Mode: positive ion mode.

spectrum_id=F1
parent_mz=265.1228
97.0598/11, 147.0801/19 <C10H11O+>, 155.0816/11, 179.0829/16, 191.0969/10, 205.0650/8 <C15H9O+ loss of C3H8O>, 206.0780/9, 207.0812/100 <C15H11O+ loss of C3H6O>, 208.0807/9, 223.0477/11,
225.0752/9, 226.0179/10, 237.7539/11, 241.0893/10
//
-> Ion formula probably C18H17O2+. Estimated probability 0.80. It comes off at 3.6 min.

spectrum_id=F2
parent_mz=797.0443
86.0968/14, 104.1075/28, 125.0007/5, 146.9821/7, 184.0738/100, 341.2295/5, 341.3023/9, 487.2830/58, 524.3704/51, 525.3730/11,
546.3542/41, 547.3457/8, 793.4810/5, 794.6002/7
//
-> By mass alone: 104.1075 C5H14NO+, 86.0968 C5H12N+. Possible markers: 104.1075 (choline). It comes off at 8.3 min.

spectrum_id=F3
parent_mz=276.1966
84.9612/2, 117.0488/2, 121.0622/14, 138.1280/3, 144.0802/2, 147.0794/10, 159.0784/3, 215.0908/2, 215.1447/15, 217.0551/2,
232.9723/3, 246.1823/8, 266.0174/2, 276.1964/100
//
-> Ion C17H26NO2+, likely [M+H]+ of C17H25NO2; structure open. It comes off at 3.8 min.

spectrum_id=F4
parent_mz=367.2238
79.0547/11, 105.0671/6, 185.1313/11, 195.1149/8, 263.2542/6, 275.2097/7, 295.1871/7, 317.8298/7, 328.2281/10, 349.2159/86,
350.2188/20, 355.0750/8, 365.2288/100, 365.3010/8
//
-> By mass alone: 79.0547 C6H7+. It comes off at 8.0 min.

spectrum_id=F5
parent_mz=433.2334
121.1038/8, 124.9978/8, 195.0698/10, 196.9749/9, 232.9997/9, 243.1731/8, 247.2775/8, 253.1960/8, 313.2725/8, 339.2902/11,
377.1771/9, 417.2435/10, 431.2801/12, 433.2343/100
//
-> The ion is C19H39NaO7P+. A better scan would help confirm this. It comes off at 8.1 min.

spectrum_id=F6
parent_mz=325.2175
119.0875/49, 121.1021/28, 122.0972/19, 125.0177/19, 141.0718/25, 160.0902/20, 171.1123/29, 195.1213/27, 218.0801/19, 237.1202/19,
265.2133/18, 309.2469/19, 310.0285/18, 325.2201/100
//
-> By mass alone: 122.0972 C8H12N+, 121.1021 C9H13+. It comes off at 6.0 min.

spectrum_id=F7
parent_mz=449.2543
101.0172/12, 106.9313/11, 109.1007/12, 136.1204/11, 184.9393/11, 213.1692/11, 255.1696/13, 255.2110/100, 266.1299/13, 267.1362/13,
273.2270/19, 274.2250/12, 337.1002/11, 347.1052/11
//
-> By mass alone: 109.1007 C8H13+. It comes off at 3.6 min.

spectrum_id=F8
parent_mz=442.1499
95.0003/5, 138.9940/21, 195.0894/6, 233.0847/9, 246.0876/5, 248.1121/9, 258.0363/6, 260.1760/7, 266.1187/100 <C17H16NO2+>, 267.1233/17,
302.6683/5, 375.1416/6, 440.2132/7, 442.1487/50 <C23H24NO8+ precursor>
//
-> Ion formula probably C23H24NO8+. Estimated probability 0.55. It comes off at 3.4 min.

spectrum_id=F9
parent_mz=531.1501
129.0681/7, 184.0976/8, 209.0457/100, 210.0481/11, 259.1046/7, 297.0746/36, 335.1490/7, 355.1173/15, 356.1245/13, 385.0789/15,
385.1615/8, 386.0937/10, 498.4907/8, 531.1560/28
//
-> Precursor loses C6H8O6 to 355.1173. It comes off at 3.7 min.

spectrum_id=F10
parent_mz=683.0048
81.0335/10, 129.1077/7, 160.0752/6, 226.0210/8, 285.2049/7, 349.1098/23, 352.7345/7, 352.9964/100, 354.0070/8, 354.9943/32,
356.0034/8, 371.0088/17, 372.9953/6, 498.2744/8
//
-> No annotation. It comes off at 3.9 min.

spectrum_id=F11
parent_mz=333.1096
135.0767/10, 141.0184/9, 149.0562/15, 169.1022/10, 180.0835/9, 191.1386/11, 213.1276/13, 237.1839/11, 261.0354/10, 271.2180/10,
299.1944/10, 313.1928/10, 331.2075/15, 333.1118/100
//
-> Ion formula probably C19H18NaO4+. Another ion of the same compound would help confirm this. It comes off at 4.8 min.

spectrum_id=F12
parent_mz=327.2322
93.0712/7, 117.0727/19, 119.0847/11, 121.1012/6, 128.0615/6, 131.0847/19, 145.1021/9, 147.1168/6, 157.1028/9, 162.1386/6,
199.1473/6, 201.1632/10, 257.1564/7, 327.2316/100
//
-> Ion formula probably C22H31O2+. It comes off at 7.4 min.

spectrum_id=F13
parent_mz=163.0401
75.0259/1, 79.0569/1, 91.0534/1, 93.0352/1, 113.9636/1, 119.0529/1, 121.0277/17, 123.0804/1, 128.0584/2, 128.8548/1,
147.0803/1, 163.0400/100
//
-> Ion formula probably C9H7O3+. Possibly formed in the source. It comes off at 5.5 min.

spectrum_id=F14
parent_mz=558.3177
104.1069/15 <C5H14NO+>, 110.0570/7, 158.9317/6, 184.0741/100 <C5H15NO4P+>, 222.8826/10, 307.1856/7, 333.1143/16, 471.1759/8, 500.9077/7, 514.3702/6,
540.2482/11, 540.3116/68 <C28H47NO7P+ loss of H2O>, 541.3155/33, 558.3251/24
//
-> Ion formula probably C28H49NO8P+. Estimated probability 0.74. It comes off at 5.2 min.

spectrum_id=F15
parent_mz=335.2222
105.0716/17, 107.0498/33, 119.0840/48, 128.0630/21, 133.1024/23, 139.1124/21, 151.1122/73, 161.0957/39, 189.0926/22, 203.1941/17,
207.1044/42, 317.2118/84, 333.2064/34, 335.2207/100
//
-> The ion is C20H31O4+. It comes off at 5.6 min.

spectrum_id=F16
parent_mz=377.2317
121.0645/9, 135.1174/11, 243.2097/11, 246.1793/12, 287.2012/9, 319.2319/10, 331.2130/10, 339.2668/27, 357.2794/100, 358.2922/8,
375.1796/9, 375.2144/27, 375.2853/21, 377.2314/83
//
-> Ion formula probably C20H34NaO5+. Another ion of the same compound would help confirm this. Much of the strong signal is not assigned to this ion. It comes off at 6.0 min.

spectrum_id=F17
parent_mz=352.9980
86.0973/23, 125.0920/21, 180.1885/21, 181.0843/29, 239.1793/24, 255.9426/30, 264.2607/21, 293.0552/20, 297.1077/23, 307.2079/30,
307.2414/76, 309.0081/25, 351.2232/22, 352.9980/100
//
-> Precursor loses CO2 to 309.0081. By mass alone: 86.0973 C5H12N+. It comes off at 3.9 min.

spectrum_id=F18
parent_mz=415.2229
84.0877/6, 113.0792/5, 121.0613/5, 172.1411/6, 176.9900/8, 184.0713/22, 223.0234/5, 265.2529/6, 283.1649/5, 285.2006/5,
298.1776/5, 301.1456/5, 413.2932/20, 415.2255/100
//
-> Not annotated. It comes off at 8.7 min.

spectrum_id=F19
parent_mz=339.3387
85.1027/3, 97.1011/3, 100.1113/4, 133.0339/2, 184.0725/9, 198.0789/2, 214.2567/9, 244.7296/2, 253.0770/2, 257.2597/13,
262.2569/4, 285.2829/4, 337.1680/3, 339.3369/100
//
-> By mass alone: 97.1011 C7H13+. It comes off at 10.4 min.

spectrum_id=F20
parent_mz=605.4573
105.0691/9, 117.0695/16 <C9H9+>, 131.0863/16 <C10H11+>, 145.1011/10 <C11H13+>, 173.0954/9, 173.1343/10, 183.1149/10, 201.1267/10, 263.2026/11 <C17H27O2+>, 267.2155/14,
285.2216/13 <C20H29O+>, 303.2335/100 <C20H31O2+>, 304.2350/27, 605.4584/77 <C40H61O4+ precursor>
//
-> Ion formula probably C40H61O4+. Estimated probability 0.80. It comes off at 7.8 min.

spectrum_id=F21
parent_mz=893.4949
104.1082/28, 155.0112/70 <C3H8O5P+>, 263.2369/44 <C18H31O+>, 269.2233/28, 287.2382/76 <C20H31O+>, 288.2404/26, 337.2768/100, 361.2733/27 <C23H37O3+>, 417.2426/85, 441.2444/29 <C30H33O3+>,
457.2335/37 <C23H38O7P+>, 485.2699/36, 544.3400/56, 545.3401/57
//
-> Ion C44H79O14P2+, likely [M+H]+ of C44H78O14P2; structure open. Estimated probability 0.73. It comes off at 7.7 min.
Possible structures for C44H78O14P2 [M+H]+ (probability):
- CCCCCCC=CC=CCCCCCCCC(=O)OCC(COP(=O)(O)OCC(O)COP(=O)(O)O)OC(=O)CCCC(O)C=CC=CCC=CCCCCCCCC 0.08
- CCCCCC=CCC=CCCCCCCCC(=O)OC(COC(=O)CCCC(O)C=CC=CCC=CCCCCCCCC)COP(=O)(O)OCC(O)COP(=O)(O)O 0.04
- other 0.88

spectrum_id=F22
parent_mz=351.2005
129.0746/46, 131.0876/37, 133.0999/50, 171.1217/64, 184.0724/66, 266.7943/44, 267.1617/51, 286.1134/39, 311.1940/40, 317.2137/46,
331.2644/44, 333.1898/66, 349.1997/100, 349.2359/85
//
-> Precursor loses H2O to 333.1898, H2S to 317.2137. It comes off at 6.6 min.

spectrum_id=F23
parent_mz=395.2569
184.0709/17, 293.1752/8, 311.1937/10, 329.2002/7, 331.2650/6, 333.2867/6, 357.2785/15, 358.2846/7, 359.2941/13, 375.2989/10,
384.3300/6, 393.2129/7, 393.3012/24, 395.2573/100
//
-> No annotation. It comes off at 9.3 min.

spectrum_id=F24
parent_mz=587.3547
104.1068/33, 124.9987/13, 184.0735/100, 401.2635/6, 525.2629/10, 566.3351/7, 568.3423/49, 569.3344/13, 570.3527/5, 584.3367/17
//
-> A weak lead: PC 22:4, C30H52NO8P, [M+H]+. The selected precursor is its M+1 isotope peak. Estimated probability 0.66. It comes off at 6.0 min.

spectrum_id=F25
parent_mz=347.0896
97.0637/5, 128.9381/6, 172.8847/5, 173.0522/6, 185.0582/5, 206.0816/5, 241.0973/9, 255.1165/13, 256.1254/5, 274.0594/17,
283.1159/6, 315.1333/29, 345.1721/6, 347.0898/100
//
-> Ion formula probably C19H16NaO5+. It comes off at 4.2 min.

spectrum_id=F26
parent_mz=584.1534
230.0385/18 <C13H9ClNO+>, 258.0314/100 <C14H9ClNO2+>, 286.0272/96 <C15H9ClNO3+>, 287.0334/26, 288.0271/42 <C11H11ClNO6+>, 289.0278/29, 314.1000/20 <C11H21ClNO7+>, 318.0543/39, 335.1213/15, 345.9839/15,
348.0840/24 <C14H19ClNO7+>, 408.1200/72 <C20H23ClNO6+>, 410.1177/41 <C23H21ClNO4+>, 584.1523/94 <C26H31ClNO12+ precursor>
//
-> Ion formula probably C26H31ClNO12+. Estimated probability 0.57. It comes off at 4.3 min.
Possible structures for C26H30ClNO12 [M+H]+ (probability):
- CCOC(=O)c1c(COCC(=O)OC2OC(CO)C(O)C(O)C2O)nc(C)c(C(=O)OC)c1-c1ccccc1Cl (in silico) 0.11
- other 0.89

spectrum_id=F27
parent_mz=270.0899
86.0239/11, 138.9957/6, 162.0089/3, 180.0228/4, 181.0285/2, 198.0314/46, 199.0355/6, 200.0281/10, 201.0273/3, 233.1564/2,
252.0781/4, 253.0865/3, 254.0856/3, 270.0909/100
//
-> Formula candidates: C12H17NO4P+, score 0.75; C13H17ClNO3+, score 0.18. Top candidate: [M+H]+ of C12H16NO4P. Assuming C12H17NO4P+: main product ions: 252.0781 C12H15NO3P+, 198.0314 C8H9NO3P+. It comes off at 3.5 min.

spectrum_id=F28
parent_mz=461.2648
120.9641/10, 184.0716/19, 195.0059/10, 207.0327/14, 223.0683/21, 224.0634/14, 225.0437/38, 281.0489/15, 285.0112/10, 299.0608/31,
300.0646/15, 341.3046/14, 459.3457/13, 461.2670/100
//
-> No annotation. It comes off at 9.2 min.

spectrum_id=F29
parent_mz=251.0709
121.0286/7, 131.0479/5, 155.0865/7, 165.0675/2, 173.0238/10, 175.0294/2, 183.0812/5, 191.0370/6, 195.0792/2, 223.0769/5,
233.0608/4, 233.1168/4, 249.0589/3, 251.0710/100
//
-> The ion is C16H11O3+. It comes off at 5.5 min.

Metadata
Organism or sample type: Homo sapiens
MS platform: maXis 4G
Preparation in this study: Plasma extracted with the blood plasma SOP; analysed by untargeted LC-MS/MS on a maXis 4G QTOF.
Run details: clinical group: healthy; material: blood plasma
Title: Nobel twin study blood plasma
